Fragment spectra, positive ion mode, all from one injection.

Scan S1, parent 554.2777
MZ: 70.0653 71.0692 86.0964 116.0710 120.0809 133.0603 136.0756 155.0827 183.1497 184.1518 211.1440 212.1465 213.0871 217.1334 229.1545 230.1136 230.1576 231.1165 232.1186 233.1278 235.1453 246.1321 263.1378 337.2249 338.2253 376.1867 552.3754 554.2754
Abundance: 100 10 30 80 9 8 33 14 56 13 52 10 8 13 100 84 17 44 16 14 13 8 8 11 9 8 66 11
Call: Low-mass fragments fit 120.0809 C8H10N+, 116.0710 C5H10NO2+, 86.0964 C5H12N+, 70.0653 C4H8N+. Possible markers: 86.0964 (leucine or isoleucine immonium), 70.0653 (proline immonium). No confident formula. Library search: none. Eluted at 6.3 min.

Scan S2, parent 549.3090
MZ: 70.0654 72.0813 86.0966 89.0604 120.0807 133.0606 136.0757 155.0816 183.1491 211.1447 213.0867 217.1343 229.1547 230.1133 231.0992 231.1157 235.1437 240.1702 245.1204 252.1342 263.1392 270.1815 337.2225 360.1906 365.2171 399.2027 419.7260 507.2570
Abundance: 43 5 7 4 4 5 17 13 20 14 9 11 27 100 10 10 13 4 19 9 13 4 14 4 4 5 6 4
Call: Low-mass fragments fit 155.0816 C7H11N2O2+, 136.0757 C8H10NO+, 86.0966 C5H12N+, 72.0813 C4H10N+, 70.0654 C4H8N+. Possible markers: 136.0757 (tyrosine immonium), 70.0654 (proline immonium). No confident formula. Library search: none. Eluted at 6.5 min.

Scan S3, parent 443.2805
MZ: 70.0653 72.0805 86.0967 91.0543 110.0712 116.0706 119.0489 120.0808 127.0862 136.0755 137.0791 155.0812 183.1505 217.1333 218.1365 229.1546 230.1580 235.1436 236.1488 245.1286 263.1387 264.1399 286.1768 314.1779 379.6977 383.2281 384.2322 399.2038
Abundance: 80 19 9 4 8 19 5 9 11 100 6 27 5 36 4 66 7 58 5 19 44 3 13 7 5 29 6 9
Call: Low-mass fragments fit 120.0808 C8H10N+, 116.0706 C5H10NO2+, 110.0712 C5H8N3+, 86.0967 C5H12N+, 72.0805 C4H10N+, 70.0653 C4H8N+. Possible markers: 70.0653 (proline immonium). No confident formula. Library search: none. Eluted at 6.5 min.

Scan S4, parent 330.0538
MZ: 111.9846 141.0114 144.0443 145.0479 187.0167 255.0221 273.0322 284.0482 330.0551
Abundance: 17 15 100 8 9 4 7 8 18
annotation: [C4H2NOS+] [C5H5N2OS+ (C10H7NO3 lost)] [C9H6NO+ from *C(=O)c1c[nH]c2ccccc12] - [C6H7N2O3S+ from *c1nc(C(=O)NCC(=O)O)cs1] [C13H7N2O2S+ from *C(=O)c1csc(C(=O)c2c[nH]c3ccccc23)n1] [C13H9N2O3S+ (C2H3NO lost)] [C14H10N3O2S+ (CH2O2 lost)] [precursor]
Call: Likely Indolokine A3, O=C(O)CNC(=O)c1csc(C(=O)c2c[nH]c3ccccc23)n1 (C15H11N3O4S, [M+H]+). Eluted at 7.3 min.
Possible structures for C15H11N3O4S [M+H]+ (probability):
- Indolokine A3, O=C(O)CNC(=O)c1csc(C(=O)c2c[nH]c3ccccc23)n1: 79%
- none of these: 21%

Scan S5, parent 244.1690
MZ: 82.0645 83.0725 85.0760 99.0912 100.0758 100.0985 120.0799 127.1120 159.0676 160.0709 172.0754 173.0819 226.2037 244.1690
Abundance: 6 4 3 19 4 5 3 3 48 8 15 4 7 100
annotation: [C5H8N+ (C11H14O lost)] - - - [C5H10NO+ (C11H12 lost)] - [C8H10N+ (C8H12O lost)] [C8H15O+ (C8H7N lost)] [C10H9NO+•] - [C11H10NO+ (C5H12 lost)] - - [precursor]
Call: [M+H]+ of C16H21NO; best candidate, uncertain: HHQ, CCCCCCCc1cc(=O)c2ccccc2[nH]1. Eluted at 8.9 min.
Possible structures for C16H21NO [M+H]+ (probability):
- HHQ, CCCCCCCc1cc(=O)c2ccccc2[nH]1: 61%
- 2-(5-methylhexyl)-1H-quinolin-4-one, CC(C)CCCCc1cc(=O)c2ccccc2[nH]1: 3%
- none of these: 36%

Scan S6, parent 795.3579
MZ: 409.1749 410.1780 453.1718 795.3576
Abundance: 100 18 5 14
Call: Best ion formula, uncertain: C42H52N4NaO10+. Eluted at 9.9 min.

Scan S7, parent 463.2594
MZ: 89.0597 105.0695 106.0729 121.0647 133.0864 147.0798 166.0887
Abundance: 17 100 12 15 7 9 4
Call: Low-mass fragments fit 133.0864 C6H13O3+, 105.0695 C8H9+, 89.0597 C4H9O2+. Possible markers: 89.0597 (polyethylene glycol unit). Candidate ion formulas, none certain: C28H35N2O4+ (93% of fragment height). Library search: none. Eluted at 10.4 min.

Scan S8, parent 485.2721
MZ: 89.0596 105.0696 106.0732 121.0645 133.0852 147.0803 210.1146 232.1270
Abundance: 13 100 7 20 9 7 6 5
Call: Low-mass fragments fit 105.0696 C8H9+, 89.0596 C4H9O2+. No confident formula. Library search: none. Eluted at 10.4 min.

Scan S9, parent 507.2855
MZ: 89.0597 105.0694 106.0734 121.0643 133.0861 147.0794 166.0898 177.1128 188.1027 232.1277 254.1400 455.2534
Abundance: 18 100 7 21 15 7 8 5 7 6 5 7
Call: Low-mass fragments fit 133.0861 C6H13O3+, 105.0694 C8H9+, 89.0597 C4H9O2+. Possible markers: 89.0597 (polyethylene glycol unit). No confident formula. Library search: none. Eluted at 10.4 min.

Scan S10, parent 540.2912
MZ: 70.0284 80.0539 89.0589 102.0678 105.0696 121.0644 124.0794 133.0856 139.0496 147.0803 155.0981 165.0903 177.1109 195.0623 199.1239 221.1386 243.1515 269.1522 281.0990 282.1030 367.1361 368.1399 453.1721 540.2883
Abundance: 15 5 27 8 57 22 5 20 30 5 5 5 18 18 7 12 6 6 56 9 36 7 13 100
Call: Low-mass fragments fit 139.0496 C6H7N2O2+, 105.0696 C8H9+, 70.0284 C3H4NO+. No confident formula. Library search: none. Eluted at 10.4 min.

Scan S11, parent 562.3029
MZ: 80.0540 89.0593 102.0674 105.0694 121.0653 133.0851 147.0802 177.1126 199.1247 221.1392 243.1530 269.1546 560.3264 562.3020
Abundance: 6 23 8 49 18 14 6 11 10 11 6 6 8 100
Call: Low-mass fragments fit 121.0653 C8H9O+, 105.0694 C8H9+, 89.0593 C4H9O2+. Possible markers: 89.0593 (polyethylene glycol unit). No confident formula. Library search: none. Eluted at 10.4 min.

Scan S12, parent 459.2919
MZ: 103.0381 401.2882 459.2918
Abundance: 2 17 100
annotation: [C4H7O3+] - [precursor]
Call: The ion is C22H44NaO8+. This scan alone may not settle the call. Eluted at 11.5 min.

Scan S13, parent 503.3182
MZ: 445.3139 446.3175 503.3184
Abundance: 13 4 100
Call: Best ion formula, uncertain: C24H48NaO9+. Eluted at 11.5 min.
Possible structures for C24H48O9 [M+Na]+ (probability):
- CCCCCCCCCCOCCOCCOCCOCCOCCOCCOCC(=O)O: 43%
- none of these: 57%

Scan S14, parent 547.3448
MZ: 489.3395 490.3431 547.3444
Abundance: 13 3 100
annotation: [C24H50NaO8+ (C2H2O2 lost)] - [precursor]
Call: Likely formula C26H52O10 ([M+Na]+, ion C26H52NaO10+). Eluted at 11.5 min.
Possible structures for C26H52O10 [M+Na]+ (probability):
- CCCCCCCCCCOCCOCCOCCOCCOCCOCCOCCOCC(=O)O: 46%
- none of these: 54%

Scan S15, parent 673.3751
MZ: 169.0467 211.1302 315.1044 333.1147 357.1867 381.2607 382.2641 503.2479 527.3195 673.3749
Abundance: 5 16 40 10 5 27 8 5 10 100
annotation: [C6H10NaO4+] [C10H20NaO3+] [C12H20NaO8+] [C12H22NaO9+] - [C20H38NaO5+] - - [C26H48NaO9+ (C6H10O4 lost)] [precursor]
Call: Tentatively Rha-Rha-C10-C10, CCCCCCCC(CC(=O)O)OC(=O)CC(CCCCCCC)OC1OC(C)C(O)C(O)C1OC1OC(C)C(O)C(O)C1O or a related isomer (C32H58O13, [M+Na]+). Likely class: Fatty Acyls. Eluted at 11.9 min.
Possible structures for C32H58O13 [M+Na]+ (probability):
- Rha-Rha-C10-C10, CCCCCCCC(CC(=O)O)OC(=O)CC(CCCCCCC)OC1OC(C)C(O)C(O)C1OC1OC(C)C(O)C(O)C1O: 66%
- CCCCCCCC(CC(=O)O)OC(=O)CC(CCCCCCC)OC1OC(C)C(O)C(OC2OC(C)C(O)C(O)C2O)C1O: 6%
- CCCCCCCC(CC(=O)O)OC(=O)CC(CCCCCCC)OC1(OC2OC(C)C(O)C(O)C2O)COC(C)C(O)C1O: 5%
- CCCCCC(C)C(CC(=O)O)OC(=O)CC(OC1OC(C)C(O)C(O)C1OC1OC(C)C(O)C(O)C1O)C(C)CCCCC: 4%
- none of these: 19%

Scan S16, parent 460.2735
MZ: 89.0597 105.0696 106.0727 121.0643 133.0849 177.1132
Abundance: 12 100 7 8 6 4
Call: Low-mass fragments fit 105.0696 C8H9+, 89.0597 C4H9O2+. No confident formula. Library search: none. Eluted at 12.3 min.

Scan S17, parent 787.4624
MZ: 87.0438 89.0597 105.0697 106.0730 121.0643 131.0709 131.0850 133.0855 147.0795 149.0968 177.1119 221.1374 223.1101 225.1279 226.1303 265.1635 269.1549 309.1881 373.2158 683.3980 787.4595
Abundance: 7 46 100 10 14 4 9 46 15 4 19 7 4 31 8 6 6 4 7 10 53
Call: Low-mass fragments fit 131.0850 C10H11+, 105.0697 C8H9+, 89.0597 C4H9O2+, 87.0438 C4H7O2+. Possible markers: 89.0597 (polyethylene glycol unit). No confident formula. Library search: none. Eluted at 12.3 min.

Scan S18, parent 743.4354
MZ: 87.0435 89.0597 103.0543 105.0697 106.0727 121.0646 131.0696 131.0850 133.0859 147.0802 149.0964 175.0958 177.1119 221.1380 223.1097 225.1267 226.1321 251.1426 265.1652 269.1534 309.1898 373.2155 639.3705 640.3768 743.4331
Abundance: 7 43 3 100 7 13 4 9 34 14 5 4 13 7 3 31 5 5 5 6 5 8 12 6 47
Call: Candidate ion formulas, none certain: C42H63O11+ (93% of fragment height). Top candidate: [M+H]+ of C42H62O11. Assuming C42H63O11+: main product ions: 639.3705 C41H51O6+, 373.2155 C26H29O2+, 309.1898 C14H29O7+, 269.1534 C18H21O2+, 265.1652 C12H25O6+, 251.1426 C18H19O+, 225.1267 C16H17O+, 149.0964 C10H13O+, 147.0802 C10H11O+, 131.0850 C10H11+, 131.0696 C6H11O3+, 121.0646 C8H9O+, 105.0697 C8H9+, 87.0435 C4H7O2+. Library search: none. Eluted at 12.4 min.

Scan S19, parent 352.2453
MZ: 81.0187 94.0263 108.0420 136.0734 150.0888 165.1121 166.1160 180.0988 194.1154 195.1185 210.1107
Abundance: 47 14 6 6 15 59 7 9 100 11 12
annotation: [CH5O4+] [C3H5NNaO+] [C4H7NNaO+] [C6H11NNaO+] [C7H13NNaO+] [C7H17O4+ (C11H18NNa lost)] - [C8H15NNaO2+ (C10H20O2 lost)] [C9H17NNaO2+ (C9H18O2 lost)] - [C9H17NNaO3+ (C9H18O lost)]
Call: Likely formula C18H35NO4 ([M+Na]+, ion C18H35NNaO4+). Eluted at 13.3 min.
Possible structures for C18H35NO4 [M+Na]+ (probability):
- CCCCCCCCC1OOC(CCCCCCCC(N)=O)O1 (in silico): 19%
- none of these: 81%

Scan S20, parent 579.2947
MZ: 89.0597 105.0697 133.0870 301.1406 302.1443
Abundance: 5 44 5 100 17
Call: Low-mass fragments fit 105.0697 C8H9+, 89.0597 C4H9O2+. No confident formula. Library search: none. Eluted at 13.6 min.

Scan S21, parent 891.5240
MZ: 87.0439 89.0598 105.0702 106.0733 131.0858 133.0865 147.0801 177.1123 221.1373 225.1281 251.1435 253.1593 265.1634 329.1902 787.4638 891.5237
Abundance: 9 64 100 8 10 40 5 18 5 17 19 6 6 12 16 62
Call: Low-mass fragments fit 133.0865 C6H13O3+, 131.0858 C10H11+, 105.0702 C8H9+, 89.0598 C4H9O2+, 87.0439 C4H7O2+. Possible markers: 133.0865 (polyethylene glycol unit), 89.0598 (polyethylene glycol unit). No confident formula. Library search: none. Eluted at 13.8 min.

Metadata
Sample origin: Burkholderia cenocepacia
Mass spectrometer: impact II
Sample: strain: J2315; method: positive mode, impact II; medium: M9 minimal medium; extract: C18 SPE; genotype: wild type
Dataset: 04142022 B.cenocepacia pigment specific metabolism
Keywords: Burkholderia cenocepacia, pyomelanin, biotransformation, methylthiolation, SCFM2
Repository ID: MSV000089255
